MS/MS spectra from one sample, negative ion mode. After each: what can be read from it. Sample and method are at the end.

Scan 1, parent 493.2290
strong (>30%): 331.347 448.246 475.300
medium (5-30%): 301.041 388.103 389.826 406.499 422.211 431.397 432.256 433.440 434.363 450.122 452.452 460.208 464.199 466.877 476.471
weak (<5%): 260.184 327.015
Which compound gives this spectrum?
Best ion formula, uncertain: C22H37O12-. A better scan would help confirm this. Much of the strong signal is not assigned to this ion. Observed at 3010 s. CE 35.

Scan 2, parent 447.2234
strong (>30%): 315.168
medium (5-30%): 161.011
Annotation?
Best ion formula, uncertain: C21H35O10-. This ion alone may not settle the call. Observed at 3001 s. CE 35.

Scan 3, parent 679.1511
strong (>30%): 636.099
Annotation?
Best ion formula, uncertain: C30H31O18-. Estimated probability 0.72. Observed at 2996 s. CE 35.
Peak formulas, by exact mass: 636.099: C27H24O18-•

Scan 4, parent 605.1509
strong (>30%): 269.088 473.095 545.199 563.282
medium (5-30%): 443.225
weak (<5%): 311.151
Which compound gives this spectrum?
Best ion formula, uncertain: C28H29O15-. A better scan would help confirm this. Estimated probability 0.80. Observed at 3007 s. CE 35.
Peak formulas, by exact mass: 473.095: C19H21O14- | 311.151: C16H23O6- | 269.088: C9H17O9-
Candidates for C28H30O15 [M-H]-, with the chance of each: CC(=O)OC1C(Oc2cc(O)c3c(=O)cc(-c4ccc(O)cc4)oc3c2)OC(COC2OCC(O)(CO)C2O)C(O)C1O (12%) | 6''-Acetylapiin, CC(=O)OCC1OC(Oc2cc(O)c3c(=O)cc(-c4ccc(O)cc4)oc3c2)C(OC2OCC(O)(CO)C2O)C(O)C1O (8%) | CC(=O)OCC1OC(Oc2cc3c(c(O)c2C)C(=O)c2ccc(O)cc2C3=O)C(OC2OCC(O)C(O)C2O)C(O)C1O (4%) | none of these (76%)

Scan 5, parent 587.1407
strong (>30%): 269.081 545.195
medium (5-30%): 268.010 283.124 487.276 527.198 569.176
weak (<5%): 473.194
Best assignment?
Best ion formula, uncertain: C28H27O14-. This ion alone may not settle the call. Much of the strong signal is not assigned to this ion. Observed at 2996 s. CE 35.

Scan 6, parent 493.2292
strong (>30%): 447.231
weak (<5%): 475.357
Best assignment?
Best ion formula, uncertain: C22H37O12-. Much of the strong signal is not assigned to this ion. Observed at 3002 s. CE 35.

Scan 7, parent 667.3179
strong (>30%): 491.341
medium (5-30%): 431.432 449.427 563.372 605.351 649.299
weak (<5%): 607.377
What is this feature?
Ranked ion formulas (unconfirmed): C25H56N4O10PS2- (48% of fragment height). Observed at 3012 s. CE 35.

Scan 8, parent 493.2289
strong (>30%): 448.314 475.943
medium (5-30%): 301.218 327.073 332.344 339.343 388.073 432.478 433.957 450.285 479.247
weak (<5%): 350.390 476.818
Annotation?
Best ion formula, uncertain: C22H37O12-. A better scan would help confirm this. Much of the strong signal is not assigned to this ion. Observed at 3008 s. CE 35.

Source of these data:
Listed for the study as a whole: Petroselinum crispum, blank sample
Mass spectrometer: LTQ-FT (Thermo Fisher Scientific)
Run details: organism: Petroselinum crispum; treatment: greenhouse grown; tissue: shoot; cultivar: Paramount
Title: LC-MS analysis of parsley
Repository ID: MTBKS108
